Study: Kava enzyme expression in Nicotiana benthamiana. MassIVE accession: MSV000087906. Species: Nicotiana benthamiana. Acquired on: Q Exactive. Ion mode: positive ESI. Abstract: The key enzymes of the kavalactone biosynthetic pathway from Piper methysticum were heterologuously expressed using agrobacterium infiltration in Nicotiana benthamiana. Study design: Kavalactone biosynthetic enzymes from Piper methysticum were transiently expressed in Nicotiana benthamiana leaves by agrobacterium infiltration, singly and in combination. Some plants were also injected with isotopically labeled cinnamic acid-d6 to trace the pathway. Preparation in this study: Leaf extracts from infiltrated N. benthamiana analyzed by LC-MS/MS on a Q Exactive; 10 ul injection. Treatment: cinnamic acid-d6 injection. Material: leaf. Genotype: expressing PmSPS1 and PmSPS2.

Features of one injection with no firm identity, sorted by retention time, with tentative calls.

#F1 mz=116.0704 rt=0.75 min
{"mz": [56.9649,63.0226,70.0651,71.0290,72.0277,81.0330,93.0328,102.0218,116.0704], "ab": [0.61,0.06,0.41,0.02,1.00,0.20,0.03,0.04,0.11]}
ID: The ion is C5H10NO2+. Much of the strong signal is not assigned to this ion.

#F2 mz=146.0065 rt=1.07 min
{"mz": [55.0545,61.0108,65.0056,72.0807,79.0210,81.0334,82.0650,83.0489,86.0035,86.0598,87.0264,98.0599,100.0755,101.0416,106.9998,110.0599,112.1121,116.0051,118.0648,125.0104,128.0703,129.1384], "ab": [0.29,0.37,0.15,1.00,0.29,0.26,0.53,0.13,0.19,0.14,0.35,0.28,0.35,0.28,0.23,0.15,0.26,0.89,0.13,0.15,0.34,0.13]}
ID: Not annotated.

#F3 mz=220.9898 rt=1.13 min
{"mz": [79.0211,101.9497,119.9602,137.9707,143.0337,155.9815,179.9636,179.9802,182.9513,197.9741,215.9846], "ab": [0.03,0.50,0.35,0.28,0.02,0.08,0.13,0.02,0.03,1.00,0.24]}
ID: Reads as inorganic or metal-containing ion. Estimated probability 0.80.

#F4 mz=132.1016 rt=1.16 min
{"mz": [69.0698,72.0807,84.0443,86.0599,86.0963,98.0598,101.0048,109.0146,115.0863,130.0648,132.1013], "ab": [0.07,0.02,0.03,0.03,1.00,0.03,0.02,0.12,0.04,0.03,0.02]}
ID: [M+H]+ of C6H13NO2; probably Leucine, CC(C)CC(N)C(=O)O or a near isomer. Estimated probability 0.80.
Structure candidates for C6H13NO2 [M+H]+, most likely first: Leucine, CC(C)CC(N)C(=O)O 0.80 | something else 0.20
Peaks: 132.1013 C6H14NO2+ precursor | 86.0963 C5H12N+ (loss of CH2O2) | 69.0698 C5H9+ (loss of CH5NO2)

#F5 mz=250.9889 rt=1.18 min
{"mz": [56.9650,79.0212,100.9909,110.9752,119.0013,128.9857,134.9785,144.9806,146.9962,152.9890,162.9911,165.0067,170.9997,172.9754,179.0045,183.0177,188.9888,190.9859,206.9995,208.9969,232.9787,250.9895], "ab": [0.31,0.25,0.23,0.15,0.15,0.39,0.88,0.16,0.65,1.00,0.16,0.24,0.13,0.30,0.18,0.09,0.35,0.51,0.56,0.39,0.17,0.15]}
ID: Probably not a sample metabolite as such: calcium adduct ion, CaC6H11O6S+. Estimated probability 0.73.

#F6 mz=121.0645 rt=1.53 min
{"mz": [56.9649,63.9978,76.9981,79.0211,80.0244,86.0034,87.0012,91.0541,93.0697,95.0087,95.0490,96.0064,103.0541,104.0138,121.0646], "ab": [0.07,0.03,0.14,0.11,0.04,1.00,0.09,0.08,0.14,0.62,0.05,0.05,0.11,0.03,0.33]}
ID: The ion is C8H9O+. This scan alone may not settle the call. Much of the strong signal is not assigned to this ion.

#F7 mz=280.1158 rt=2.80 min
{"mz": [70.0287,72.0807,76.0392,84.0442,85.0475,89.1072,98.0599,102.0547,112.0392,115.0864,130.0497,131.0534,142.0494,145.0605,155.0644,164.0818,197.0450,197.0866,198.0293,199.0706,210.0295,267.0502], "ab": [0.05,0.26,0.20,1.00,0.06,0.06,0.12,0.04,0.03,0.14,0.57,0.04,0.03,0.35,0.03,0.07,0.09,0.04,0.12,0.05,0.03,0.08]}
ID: Fragments with one fitting formula: 145.0605 C5H9N2O3+, 130.0497 C5H8NO3+, 115.0864 C5H11N2O+, 98.0599 C5H8NO+, 89.1072 C4H13N2+, 84.0442 C4H6NO+, 76.0392 C2H6NO2+, 72.0807 C4H10N+. Possible markers: 84.0442 (glutamate or glutamine fragment).

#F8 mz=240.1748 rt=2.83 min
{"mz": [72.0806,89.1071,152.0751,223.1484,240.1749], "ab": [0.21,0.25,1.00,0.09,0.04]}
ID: Fragments with one fitting formula: 89.1071 C4H13N2+.

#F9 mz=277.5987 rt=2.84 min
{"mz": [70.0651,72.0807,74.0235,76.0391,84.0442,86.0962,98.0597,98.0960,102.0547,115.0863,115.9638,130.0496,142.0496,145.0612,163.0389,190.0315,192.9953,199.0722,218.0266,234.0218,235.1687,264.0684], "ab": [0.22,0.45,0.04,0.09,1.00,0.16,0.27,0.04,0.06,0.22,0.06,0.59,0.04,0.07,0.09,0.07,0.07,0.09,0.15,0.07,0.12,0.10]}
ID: Fragments with one fitting formula: 76.0391 C2H6NO2+, 72.0807 C4H10N+, 70.0651 C4H8N+. Possible markers: 70.0651 (proline immonium).

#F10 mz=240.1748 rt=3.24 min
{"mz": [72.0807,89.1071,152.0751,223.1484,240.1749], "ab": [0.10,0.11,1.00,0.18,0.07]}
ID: Precursor loses NH3 to 223.1484. Fragments with one fitting formula: 89.1071 C4H13N2+.

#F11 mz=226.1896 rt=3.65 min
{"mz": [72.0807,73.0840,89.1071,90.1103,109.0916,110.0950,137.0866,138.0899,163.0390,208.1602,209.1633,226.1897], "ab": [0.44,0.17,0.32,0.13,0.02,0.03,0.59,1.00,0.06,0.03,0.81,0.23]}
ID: Precursor loses NH3 to 209.1633. Fragments with one fitting formula: 89.1071 C4H13N2+, 72.0807 C4H10N+.

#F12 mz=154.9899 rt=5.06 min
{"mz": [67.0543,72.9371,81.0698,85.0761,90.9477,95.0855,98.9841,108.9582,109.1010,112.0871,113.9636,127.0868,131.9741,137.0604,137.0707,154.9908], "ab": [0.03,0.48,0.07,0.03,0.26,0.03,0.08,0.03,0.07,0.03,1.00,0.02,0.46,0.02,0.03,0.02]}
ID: Reads as inorganic or metal-containing ion. Estimated probability 0.80.

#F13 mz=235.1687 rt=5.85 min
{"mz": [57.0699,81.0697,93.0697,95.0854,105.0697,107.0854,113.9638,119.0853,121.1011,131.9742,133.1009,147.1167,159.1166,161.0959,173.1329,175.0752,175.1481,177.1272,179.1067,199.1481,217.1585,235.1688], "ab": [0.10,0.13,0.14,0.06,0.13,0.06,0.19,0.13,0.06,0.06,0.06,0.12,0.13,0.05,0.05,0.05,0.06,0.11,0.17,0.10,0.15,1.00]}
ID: The ion is C15H23O2+. Estimated probability 1.00.
Peaks: 235.1688 C15H23O2+ precursor | 217.1585 C15H21O+ (loss of H2O) | 199.1481 C15H19+ (loss of 2 H2O) | 179.1067 C11H15O2+ (loss of C4H8) | 177.1272 C12H17O+ (loss of C3H6O) | 175.1481 C13H19+ (loss of C2H4O2) | 173.1329 C13H17+ (loss of C2H6O2) | 161.0959 C11H13O+ (loss of C4H10O) | 159.1166 C12H15+ (loss of C3H8O2) | 147.1167 C11H15+ (loss of C4H8O2) | 133.1009 C10H13+ (loss of C5H10O2) | 121.1011 C9H13+ (loss of C6H10O2) | 119.0853 C9H11+ (loss of C6H12O2) | 107.0854 C8H11+ (loss of C7H12O2) | 105.0697 C8H9+ (loss of C7H14O2) | 95.0854 C7H11+ (loss of C8H12O2) | 93.0697 C7H9+ (loss of C8H14O2) | 81.0697 C6H9+ (loss of C9H14O2) | 57.0699 C4H9+ (loss of C11H14O2)

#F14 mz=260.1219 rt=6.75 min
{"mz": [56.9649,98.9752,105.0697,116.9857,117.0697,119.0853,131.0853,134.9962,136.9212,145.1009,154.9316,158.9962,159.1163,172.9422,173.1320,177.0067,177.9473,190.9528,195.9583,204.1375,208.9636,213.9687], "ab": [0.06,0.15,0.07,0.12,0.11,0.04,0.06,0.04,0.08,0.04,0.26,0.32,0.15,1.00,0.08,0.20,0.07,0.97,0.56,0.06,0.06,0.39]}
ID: Fragments with one fitting formula: 173.1320 C13H17+, 159.1163 C12H15+, 131.0853 C10H11+, 117.0697 C9H9+, 105.0697 C8H9+.

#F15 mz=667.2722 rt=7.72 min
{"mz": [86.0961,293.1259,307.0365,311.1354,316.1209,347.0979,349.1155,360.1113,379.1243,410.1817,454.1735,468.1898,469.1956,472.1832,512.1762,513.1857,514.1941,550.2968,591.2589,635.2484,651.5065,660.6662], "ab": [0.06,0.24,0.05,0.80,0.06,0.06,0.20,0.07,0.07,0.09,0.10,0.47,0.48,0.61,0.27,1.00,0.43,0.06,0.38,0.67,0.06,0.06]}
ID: Likely formula C35H40N4O8 ([M+Na]+, ion C35H40N4NaO8+). Estimated probability 0.96.
Structure candidates for C35H40N4O8 [M+Na]+, most likely first: C=CC1=C(C)C(Cc2[nH]c(C3c4[nH]c(Cc5[nH]c(C=O)c(C)c5CCO)c(C)c4C(=O)C3C(=O)OC)c(CCC(=O)O)c2C)NC1=O 0.22 | something else 0.78
Peaks: 635.2484 C34H36N4NaO7+ (loss of CH4O) | 591.2589 C35H35N4O5+ (loss of H5NaO3) | 514.1941 C27H29N3NaO6+ (loss of C8H11NO2) | 513.1857 C27H28N3NaO6+• | 472.1832 C25H27N3NaO5+ (loss of C10H13NO3) | 469.1956 C25H29N2O7+ (loss of C10H11N2NaO) | 454.1735 C25H25N3NaO4+ | 379.1243 C16H19N4O7+ | 349.1155 C18H18N2NaO4+ | 347.0979 C15H15N4O6+ | 293.1259 C16H18N2NaO2+ | 86.0961 C5H12N+

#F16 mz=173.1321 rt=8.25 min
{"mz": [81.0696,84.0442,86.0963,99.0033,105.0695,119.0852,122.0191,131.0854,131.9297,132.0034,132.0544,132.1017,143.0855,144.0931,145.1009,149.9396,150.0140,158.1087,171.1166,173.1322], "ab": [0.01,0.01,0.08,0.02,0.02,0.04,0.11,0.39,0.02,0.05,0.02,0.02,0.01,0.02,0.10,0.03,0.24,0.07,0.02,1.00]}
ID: Precursor loses C2H4 to 145.1009, C3H6 to 131.0854. Fragments with one fitting formula: 145.1009 C11H13+, 131.0854 C10H11+, 119.0852 C9H11+, 105.0695 C8H9+.

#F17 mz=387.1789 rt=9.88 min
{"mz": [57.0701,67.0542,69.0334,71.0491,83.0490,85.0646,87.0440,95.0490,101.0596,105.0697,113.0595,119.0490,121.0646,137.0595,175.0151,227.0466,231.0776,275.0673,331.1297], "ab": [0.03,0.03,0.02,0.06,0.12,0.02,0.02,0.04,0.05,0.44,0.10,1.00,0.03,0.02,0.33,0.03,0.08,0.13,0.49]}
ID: Likely formula C22H26O6 ([M+H]+, ion C22H27O6+). Estimated probability 0.84.
Structure candidates for C22H26O6 [M+H]+, most likely first: Cc1ccc(C2OC3COC(c4ccc(C)cc4)OC3C(C(O)CO)O2)cc1 0.44 | Cc1cccc(C2OC3COC(c4cccc(C)c4)OC3C(C(O)CO)O2)c1 0.05 | Cc1ccccc1C1OC2COC(c3ccccc3C)OC2C(C(O)CO)O1 0.05 | Cc1ccc(C2OCC(C(O)C(O)C3COC(c4ccc(C)cc4)O3)O2)cc1 0.05 | Cc1ccc(C2OCC(C3OC(c4ccc(C)cc4)OC3C(O)CO)O2)cc1 0.04 | something else 0.37
Peaks: 119.0490 C8H7O+ | 113.0595 C6H9O2+ | 105.0697 C8H9+ | 101.0596 C5H9O2+ | 83.0490 C5H7O+ | 71.0491 C4H7O+

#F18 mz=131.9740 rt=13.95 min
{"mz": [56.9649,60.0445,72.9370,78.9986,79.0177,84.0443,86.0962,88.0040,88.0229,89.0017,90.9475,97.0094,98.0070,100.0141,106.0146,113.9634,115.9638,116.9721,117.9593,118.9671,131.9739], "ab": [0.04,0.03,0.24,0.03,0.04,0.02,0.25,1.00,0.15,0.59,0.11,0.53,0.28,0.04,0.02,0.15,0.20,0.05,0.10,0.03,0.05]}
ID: Precursor loses H2O to 113.9634.

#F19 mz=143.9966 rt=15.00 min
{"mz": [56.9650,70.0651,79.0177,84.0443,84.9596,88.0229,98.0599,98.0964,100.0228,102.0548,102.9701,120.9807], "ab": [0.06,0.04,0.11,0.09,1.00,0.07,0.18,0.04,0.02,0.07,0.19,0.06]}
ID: Probably not a sample metabolite as such: calcium adduct ion, CaC3H6NO3+. Estimated probability 0.58.
